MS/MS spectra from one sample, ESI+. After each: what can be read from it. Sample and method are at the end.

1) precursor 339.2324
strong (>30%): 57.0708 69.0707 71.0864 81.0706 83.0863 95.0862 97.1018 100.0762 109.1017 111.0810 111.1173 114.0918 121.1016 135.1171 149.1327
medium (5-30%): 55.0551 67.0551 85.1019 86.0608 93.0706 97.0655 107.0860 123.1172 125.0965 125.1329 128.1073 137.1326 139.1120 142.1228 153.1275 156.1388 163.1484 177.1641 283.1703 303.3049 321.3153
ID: By mass alone: 163.1484 C12H19+, 149.1327 C11H17+, 137.1326 C10H17+, 135.1171 C10H15+, 128.1073 C7H14NO+, 125.1329 C9H17+, 125.0965 C8H13O+, 121.1016 C9H13+, 114.0918 C6H12NO+, 111.1173 C8H15+, 111.0810 C7H11O+, 109.1017 C8H13+, 107.0860 C8H11+, 100.0762 C5H10NO+, 97.1018 C7H13+, 97.0655 C6H9O+, 95.0862 C7H11+, 93.0706 C7H9+, 86.0608 C4H8NO+, 85.1019 C6H13+, 83.0863 C6H11+, 81.0706 C6H9+, 71.0864 C5H11+, 69.0707 C5H9+, 67.0551 C5H7+, 57.0708 C4H9+, 55.0551 C4H7+. Retention 5.1 min.

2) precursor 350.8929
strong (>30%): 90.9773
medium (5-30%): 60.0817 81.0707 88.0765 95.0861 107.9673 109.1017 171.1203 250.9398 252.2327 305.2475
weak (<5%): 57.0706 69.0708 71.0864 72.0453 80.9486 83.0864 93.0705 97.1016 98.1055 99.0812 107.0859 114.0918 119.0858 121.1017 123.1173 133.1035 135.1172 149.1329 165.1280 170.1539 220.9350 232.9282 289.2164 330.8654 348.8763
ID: By mass alone: 109.1017 C8H13+, 95.0861 C7H11+, 88.0765 C4H10NO+, 81.0707 C6H9+, 60.0817 C3H10N+. Retention 5.1 min.

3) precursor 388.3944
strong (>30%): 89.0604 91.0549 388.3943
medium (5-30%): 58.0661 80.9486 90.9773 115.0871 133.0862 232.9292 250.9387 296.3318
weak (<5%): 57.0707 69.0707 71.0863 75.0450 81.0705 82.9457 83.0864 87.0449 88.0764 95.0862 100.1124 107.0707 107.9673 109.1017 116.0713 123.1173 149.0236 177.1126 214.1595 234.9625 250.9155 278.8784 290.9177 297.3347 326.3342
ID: Composition C27H50N+; not identified further. Retention 5.1 min.

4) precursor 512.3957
strong (>30%): 57.0708 [C4H9+] 71.0864 [C5H11+] 85.1019 [C6H13+] 123.1173 255.2324 [C16H31O2+] 312.2903 [C19H38NO2+]
medium (5-30%): 80.9486 81.0706 [C6H9+] 89.0604 99.1174 [C7H15+] 101.0603 [C5H9O2+] 102.0919 [C5H12NO+] 111.0446 [C6H7O2+] 129.0550 [C6H9O3+] 147.0656 [C6H11O4+] 313.2936
weak (<5%): 55.0551 62.0608 68.9844 72.0898 83.0499 84.0815 86.1051 90.9774 95.0862 105.0704 107.9672 113.1332 124.1203 130.0586 133.0862 212.2380 256.2351 272.2590 338.3053 512.3944 [C29H54NO6+ (precursor)]
ID: Likely formula C29H53NO6 ([M+H]+, ion C29H54NO6+). This scan alone may not settle the call. Retention 5.1 min.
Structure candidates for C29H53NO6 [M+H]+, most likely first: CCCCCCCCCCCCCC(=O)OCCN1C(C)(C)CC(OC(=O)CCC(=O)O)CC1(C)C (in silico): 11% | something else: 89%

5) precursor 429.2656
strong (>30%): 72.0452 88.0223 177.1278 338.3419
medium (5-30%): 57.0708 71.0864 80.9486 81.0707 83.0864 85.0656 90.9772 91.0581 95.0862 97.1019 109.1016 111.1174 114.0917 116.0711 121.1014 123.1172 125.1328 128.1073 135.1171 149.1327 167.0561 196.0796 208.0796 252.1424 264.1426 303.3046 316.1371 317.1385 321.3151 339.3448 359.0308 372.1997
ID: Tentative composition C26H38NO2S+. The selected precursor is its M+1 isotope peak. Retention 5.1 min.

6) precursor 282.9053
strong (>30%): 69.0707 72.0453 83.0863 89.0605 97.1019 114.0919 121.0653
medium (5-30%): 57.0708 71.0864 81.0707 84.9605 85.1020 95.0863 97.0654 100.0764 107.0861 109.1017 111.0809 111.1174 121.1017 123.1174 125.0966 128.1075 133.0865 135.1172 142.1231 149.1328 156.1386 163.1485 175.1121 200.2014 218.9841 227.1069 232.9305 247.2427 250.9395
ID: By mass alone: 81.0707 C6H9+, 72.0453 C3H6NO+, 71.0864 C5H11+, 69.0707 C5H9+, 57.0708 C4H9+. Retention 5.1 min.

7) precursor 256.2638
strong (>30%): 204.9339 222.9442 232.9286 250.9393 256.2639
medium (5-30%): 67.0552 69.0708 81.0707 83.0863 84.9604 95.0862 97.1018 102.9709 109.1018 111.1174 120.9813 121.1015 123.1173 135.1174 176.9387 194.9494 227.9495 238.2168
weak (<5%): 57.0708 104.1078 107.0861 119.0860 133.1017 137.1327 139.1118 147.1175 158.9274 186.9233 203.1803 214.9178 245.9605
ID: By mass alone: 111.1174 C8H15+, 104.1078 C5H14NO+, 97.1018 C7H13+, 83.0863 C6H11+, 69.0708 C5H9+. Retention 5.2 min.

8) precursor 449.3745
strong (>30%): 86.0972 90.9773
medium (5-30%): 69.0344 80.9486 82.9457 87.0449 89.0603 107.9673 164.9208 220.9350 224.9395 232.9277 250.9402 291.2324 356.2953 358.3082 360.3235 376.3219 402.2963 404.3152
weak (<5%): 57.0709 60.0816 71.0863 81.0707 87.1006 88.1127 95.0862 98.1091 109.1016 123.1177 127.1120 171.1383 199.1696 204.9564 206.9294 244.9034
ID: By mass alone: 89.0603 C4H9O2+, 87.0449 C4H7O2+, 86.0972 C5H12N+, 69.0344 C4H5O+. Possible markers: 86.0972 (leucine or isoleucine immonium). Retention 5.2 min.

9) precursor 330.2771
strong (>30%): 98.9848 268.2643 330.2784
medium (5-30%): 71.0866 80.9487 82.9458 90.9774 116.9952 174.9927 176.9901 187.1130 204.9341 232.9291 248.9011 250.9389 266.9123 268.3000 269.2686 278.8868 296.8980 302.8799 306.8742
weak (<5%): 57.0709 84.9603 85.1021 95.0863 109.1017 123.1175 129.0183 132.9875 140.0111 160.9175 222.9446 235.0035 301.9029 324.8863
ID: Composition C20H37NNaO+; not identified further. This ion alone may not settle the call. Retention 5.2 min.

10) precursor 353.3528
strong (>30%): 57.0708 [C4H9+] 69.0708 [C5H9+] 80.9486 81.0706 [C6H9+] 83.0864 [C6H11+] 90.9773 91.0582 95.0862 [C7H11+] 97.1019 [C7H13+] 107.9674 109.1016 [C8H13+] 111.1172 [C8H15+] 121.1017 [C9H13+] 123.1171 164.9205 234.9619
medium (5-30%): 67.0551 [C5H7+] 71.0864 [C5H11+] 89.0605 96.9224 98.1055 99.0809 [C6H11O+] 107.0859 [C8H11+] 114.0740 135.1172 [C10H15+] 137.1326 [C10H17+] 141.1277 [C9H17O+] 149.1332 [C11H17+] 151.1485 [C11H19+] 211.1240 216.9514 266.8900 285.0093 303.0208 308.2961 [C20H38NO+] 335.2950
ID: Tentative composition C22H45N2O+. This ion alone may not settle the call. Retention 5.2 min.

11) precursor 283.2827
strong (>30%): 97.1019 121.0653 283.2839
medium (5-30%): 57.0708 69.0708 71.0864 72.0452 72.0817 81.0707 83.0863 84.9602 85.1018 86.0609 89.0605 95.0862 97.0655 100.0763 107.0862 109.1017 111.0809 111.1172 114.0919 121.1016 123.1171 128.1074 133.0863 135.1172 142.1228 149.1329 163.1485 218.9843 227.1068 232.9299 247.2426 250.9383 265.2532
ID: Tentative composition C18H36NO+. The selected precursor is its M+1 isotope peak. Retention 5.2 min.

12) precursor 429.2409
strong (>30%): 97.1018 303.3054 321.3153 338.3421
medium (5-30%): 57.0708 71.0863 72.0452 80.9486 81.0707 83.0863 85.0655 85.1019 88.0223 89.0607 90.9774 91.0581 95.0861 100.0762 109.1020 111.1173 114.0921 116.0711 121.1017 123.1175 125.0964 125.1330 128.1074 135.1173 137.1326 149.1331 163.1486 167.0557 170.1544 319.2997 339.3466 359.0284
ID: By mass alone: 163.1486 C12H19+, 149.1331 C11H17+, 137.1326 C10H17+, 135.1173 C10H15+, 128.1074 C7H14NO+, 125.1330 C9H17+, 125.0964 C8H13O+, 121.1017 C9H13+, 116.0711 C5H10NO2+, 114.0921 C6H12NO+, 111.1173 C8H15+, 109.1020 C8H13+, 100.0762 C5H10NO+, 97.1018 C7H13+, 95.0861 C7H11+, 89.0607 C4H9O2+, 85.1019 C6H13+, 85.0655 C5H9O+, 83.0863 C6H11+, 81.0707 C6H9+, 72.0452 C3H6NO+, 71.0863 C5H11+, 57.0708 C4H9+. Retention 5.2 min.

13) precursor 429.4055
strong (>30%): 97.1019 [C7H13+] 321.3149 338.3423 [C22H44NO+]
medium (5-30%): 57.0708 [C4H9+] 69.0707 [C5H9+] 71.0865 [C5H11+] 80.9485 81.0707 [C6H9+] 83.0862 [C6H11+] 85.0653 [C5H9O+] 85.1019 [C6H13+] 88.0225 90.9775 91.0581 95.0861 [C7H11+] 100.0761 [C5H10NO+] 109.1017 [C8H13+] 111.1173 [C8H15+] 114.0922 [C6H12NO+] 116.0711 [C5H10NO2+] 121.1018 [C9H13+] 123.1172 125.1328 [C9H17+] 128.1075 [C7H14NO+] 135.1172 [C10H15+] 137.1329 [C10H17+] 149.1328 [C11H17+] 156.1384 [C9H18NO+] 158.0819 [C7H12NO3+] 163.1485 [C12H19+] 232.9289 303.3055 [C22H39+] 304.3087 339.3465 359.0288 370.2951
ID: Tentative composition C25H53N2O3+. Retention 5.2 min.

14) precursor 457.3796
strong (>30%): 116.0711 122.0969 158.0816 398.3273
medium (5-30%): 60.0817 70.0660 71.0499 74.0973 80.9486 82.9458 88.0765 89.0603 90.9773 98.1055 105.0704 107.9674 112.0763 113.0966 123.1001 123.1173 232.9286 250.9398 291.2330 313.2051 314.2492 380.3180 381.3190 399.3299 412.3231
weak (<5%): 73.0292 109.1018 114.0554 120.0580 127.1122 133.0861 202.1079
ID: By mass alone: 158.0816 C7H12NO3+, 122.0969 C8H12N+, 116.0711 C5H10NO2+, 113.0966 C7H13O+, 112.0763 C6H10NO+, 105.0704 C8H9+, 89.0603 C4H9O2+, 88.0765 C4H10NO+, 74.0973 C4H12N+, 71.0499 C4H7O+, 70.0660 C4H8N+, 60.0817 C3H10N+. Possible markers: 70.0660 (proline immonium). Retention 5.2 min.

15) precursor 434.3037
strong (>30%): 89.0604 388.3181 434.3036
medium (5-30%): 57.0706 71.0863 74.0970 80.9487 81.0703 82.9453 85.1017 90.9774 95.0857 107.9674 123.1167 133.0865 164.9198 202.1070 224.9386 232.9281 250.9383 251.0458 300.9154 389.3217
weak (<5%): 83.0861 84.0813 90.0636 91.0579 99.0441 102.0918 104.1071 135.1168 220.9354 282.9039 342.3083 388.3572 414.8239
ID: Tentative composition C27H41NNaO2+. This ion alone may not settle the call. Some main peaks are unassigned, so the spectrum may be mixed. Retention 5.2 min.

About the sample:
Species: Mus musculus
Mass spectrometer: Q Exactive Plus
This injection: strain: Neuro-2a; material: cells; treatment: imidacloprid
Study: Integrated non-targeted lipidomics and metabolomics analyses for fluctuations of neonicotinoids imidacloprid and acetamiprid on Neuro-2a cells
